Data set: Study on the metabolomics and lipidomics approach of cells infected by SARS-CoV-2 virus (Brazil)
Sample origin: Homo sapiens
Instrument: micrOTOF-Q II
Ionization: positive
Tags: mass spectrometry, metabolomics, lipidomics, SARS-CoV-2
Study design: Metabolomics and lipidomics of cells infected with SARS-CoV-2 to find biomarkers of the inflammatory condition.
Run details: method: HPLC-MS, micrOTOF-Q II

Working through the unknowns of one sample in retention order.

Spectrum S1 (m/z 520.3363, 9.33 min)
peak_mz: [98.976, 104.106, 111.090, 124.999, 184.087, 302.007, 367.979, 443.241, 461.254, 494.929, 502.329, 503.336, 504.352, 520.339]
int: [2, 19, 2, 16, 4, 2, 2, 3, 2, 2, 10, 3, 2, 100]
ion: [null, "C5H14NO+", null, "C2H6O4P+", null, null, null, null, null, null, "C26H49NO6P+", null, null, "C26H51NO7P+ precursor"]
Interpretation: Tentatively the lipid LPC 18:2 (C26H50NO7P, [M+H]+). Estimated probability 0.57.

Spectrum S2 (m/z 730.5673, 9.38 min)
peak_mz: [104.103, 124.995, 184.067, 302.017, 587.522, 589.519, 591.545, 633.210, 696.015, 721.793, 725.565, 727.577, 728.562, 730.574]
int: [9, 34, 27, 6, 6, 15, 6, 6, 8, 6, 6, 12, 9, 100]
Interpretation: Tentative composition C41H81NO7P+.

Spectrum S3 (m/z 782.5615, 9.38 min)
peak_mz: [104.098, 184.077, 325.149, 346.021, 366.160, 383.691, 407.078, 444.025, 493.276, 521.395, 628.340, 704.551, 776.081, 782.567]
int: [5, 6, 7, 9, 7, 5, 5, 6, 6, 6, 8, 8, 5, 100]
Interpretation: Tentative composition C44H81NO8P+.

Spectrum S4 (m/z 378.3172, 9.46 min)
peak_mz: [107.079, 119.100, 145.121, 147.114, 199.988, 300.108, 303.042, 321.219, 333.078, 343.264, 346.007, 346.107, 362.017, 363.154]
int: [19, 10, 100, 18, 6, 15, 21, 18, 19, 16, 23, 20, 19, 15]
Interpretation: Tentative composition C20H44NO5+. This scan alone may not settle the call. Some main peaks are unassigned, so the spectrum may be mixed.

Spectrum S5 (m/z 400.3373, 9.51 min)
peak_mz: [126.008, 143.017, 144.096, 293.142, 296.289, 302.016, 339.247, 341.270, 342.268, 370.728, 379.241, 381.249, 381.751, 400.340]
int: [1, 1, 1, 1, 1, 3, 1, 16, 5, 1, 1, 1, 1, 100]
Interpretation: Tentative composition C23H46NO4+.

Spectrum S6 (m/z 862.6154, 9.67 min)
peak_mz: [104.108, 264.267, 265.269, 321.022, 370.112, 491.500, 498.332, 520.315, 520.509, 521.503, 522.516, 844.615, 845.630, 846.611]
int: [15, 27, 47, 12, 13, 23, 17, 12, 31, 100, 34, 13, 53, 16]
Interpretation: Composition C46H88NO13+; not identified further.

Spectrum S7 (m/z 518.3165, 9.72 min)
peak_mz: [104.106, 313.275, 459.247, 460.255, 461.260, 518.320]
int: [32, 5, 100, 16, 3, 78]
ion: ["C5H14NO+", null, "C21H41NaO7P+", null, null, "C24H50NNaO7P+ precursor"]
Interpretation: Probably LPC 16:0, C24H50NO7P, as [M+Na]+. Estimated probability 0.75.

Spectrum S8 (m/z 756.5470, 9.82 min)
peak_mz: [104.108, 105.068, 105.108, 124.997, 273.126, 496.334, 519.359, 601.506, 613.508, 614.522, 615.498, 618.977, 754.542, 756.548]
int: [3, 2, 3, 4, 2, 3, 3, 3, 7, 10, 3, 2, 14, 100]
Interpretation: Tentative composition C42H79NO8P+.

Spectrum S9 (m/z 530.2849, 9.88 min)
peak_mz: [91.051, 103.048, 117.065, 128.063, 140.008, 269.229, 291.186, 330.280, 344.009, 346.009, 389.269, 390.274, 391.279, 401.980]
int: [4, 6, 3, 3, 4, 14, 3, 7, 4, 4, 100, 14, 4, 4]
ion: [null, null, null, null, null, null, null, "C22H36NO+", null, null, "C24H37O4+", null, null, null]
Interpretation: Tentative composition C26H45NO8P+. Likely class: Glycerophospholipids. Estimated probability 0.60.

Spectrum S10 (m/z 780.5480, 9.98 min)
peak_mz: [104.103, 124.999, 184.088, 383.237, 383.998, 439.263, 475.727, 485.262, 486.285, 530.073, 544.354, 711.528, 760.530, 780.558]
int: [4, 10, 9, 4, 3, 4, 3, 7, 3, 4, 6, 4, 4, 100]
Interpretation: Probably PC 36:5, C44H79NO8P, as [M]+.

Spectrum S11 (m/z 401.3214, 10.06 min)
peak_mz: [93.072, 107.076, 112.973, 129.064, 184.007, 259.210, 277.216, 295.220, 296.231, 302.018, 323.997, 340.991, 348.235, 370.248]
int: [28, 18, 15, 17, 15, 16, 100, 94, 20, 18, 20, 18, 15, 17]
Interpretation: No confident formula. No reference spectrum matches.

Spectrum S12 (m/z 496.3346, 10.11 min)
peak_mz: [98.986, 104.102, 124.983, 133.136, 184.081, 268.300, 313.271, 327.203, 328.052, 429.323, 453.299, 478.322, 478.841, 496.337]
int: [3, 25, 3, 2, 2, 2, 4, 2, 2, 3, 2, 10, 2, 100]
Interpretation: Tentative composition C24H51NO7P+.

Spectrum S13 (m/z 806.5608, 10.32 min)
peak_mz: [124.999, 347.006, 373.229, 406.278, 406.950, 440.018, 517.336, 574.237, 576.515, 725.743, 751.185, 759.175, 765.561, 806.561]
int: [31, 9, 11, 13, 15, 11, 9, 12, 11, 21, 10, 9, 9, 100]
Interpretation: Tentative composition C46H81NO8P+. This scan alone may not settle the call.

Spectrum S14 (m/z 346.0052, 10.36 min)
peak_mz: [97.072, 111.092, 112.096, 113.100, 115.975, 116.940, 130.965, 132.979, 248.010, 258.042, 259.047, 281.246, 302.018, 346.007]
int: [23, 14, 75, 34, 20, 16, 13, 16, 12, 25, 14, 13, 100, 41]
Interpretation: Neutral losses: CO2 to 302.018. Fragments with one fitting formula: 111.092 C6H11N2+. No confident formula. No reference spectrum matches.

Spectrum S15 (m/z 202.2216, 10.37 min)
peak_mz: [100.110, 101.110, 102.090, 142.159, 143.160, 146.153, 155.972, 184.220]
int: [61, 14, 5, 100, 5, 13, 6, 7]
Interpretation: No confident formula. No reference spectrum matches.

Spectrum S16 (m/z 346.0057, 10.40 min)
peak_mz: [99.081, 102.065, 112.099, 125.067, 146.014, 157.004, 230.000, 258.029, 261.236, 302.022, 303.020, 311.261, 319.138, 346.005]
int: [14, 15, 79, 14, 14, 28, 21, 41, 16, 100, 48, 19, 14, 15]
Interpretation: Fragments with one fitting formula: 102.065 C3H8N3O+, 99.081 C6H11O+. No confident formula. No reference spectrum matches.

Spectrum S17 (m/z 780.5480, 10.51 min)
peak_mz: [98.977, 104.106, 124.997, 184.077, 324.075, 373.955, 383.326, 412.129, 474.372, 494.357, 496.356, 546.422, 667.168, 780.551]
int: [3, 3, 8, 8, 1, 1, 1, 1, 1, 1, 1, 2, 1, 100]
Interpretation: Composition C44H79NO8P+; not identified further.

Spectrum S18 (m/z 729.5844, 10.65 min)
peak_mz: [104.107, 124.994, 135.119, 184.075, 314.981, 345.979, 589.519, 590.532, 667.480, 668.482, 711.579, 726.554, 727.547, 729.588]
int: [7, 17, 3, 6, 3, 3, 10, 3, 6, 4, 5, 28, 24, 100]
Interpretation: Tentative composition C41H82N2O6P+.

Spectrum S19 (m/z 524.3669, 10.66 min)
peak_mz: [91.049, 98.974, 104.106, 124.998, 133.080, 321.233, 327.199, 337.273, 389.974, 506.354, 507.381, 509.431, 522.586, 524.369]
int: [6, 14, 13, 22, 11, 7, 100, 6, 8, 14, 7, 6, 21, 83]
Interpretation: Composition C26H55NO7P+; not identified further. This scan alone may not settle the call. Some main peaks are unassigned, so the spectrum may be mixed.

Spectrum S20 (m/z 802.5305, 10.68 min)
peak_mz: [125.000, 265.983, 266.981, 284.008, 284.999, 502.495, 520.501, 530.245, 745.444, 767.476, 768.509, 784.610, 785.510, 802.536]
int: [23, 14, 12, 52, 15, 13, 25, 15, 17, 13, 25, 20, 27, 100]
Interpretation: Neutral losses: NH3 to 785.510. No confident formula. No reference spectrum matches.

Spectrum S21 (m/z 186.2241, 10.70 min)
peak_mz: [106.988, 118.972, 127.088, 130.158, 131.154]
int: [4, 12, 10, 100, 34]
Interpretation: No confident formula. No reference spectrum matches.

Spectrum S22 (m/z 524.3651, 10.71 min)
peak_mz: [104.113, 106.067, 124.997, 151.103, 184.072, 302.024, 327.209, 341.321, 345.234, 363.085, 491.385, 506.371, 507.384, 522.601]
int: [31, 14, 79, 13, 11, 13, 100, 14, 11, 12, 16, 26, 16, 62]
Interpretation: Composition C26H55NO7P+; not identified further. This scan alone may not settle the call.

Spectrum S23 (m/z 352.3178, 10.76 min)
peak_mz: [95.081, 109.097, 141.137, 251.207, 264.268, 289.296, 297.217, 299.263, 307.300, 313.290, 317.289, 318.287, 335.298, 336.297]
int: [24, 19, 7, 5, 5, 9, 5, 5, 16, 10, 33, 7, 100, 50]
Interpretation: Tentative composition C22H42NO2+.

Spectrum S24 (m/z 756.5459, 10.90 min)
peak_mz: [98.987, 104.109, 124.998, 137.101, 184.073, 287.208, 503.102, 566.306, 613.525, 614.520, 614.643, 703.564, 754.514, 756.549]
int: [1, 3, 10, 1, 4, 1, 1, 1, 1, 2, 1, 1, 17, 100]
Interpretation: Tentative composition C42H79NO8P+.

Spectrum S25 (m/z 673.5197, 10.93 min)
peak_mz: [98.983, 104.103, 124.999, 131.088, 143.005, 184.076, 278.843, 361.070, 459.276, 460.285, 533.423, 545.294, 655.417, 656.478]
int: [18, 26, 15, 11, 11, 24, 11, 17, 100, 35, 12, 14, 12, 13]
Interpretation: Tentative composition C37H74N2O6P+.

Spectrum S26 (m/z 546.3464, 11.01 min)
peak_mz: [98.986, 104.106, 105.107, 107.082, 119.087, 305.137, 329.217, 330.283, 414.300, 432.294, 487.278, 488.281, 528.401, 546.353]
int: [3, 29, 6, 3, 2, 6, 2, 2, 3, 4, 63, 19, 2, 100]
ion: [null, "C5H14NO+", null, null, null, null, null, null, null, null, "C23H45NaO7P+", null, null, "C26H54NNaO7P+ precursor"]
Interpretation: Probably LPC 18:0, C26H54NO7P, as [M+Na]+. Estimated probability 0.82.

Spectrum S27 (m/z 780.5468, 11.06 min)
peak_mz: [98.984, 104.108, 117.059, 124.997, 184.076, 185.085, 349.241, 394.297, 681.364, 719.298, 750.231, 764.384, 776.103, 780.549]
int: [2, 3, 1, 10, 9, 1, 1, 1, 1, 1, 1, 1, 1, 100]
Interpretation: C44H79NO8P+; most likely C44H78NO8P as [M+H]+. No structure assigned.

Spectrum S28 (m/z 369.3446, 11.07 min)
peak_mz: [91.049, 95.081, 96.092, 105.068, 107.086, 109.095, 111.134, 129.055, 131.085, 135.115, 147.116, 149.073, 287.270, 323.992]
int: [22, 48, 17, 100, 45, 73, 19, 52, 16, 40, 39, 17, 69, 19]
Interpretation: Fragments with one fitting formula: 147.116 C11H15+, 131.085 C10H11+. No confident formula. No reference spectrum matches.

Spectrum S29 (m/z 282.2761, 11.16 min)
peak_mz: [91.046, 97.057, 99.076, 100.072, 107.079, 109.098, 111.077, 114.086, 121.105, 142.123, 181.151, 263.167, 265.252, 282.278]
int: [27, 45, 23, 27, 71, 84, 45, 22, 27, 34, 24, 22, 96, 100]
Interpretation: Tentative composition C18H36NO+. Some main peaks are unassigned, so the spectrum may be mixed.
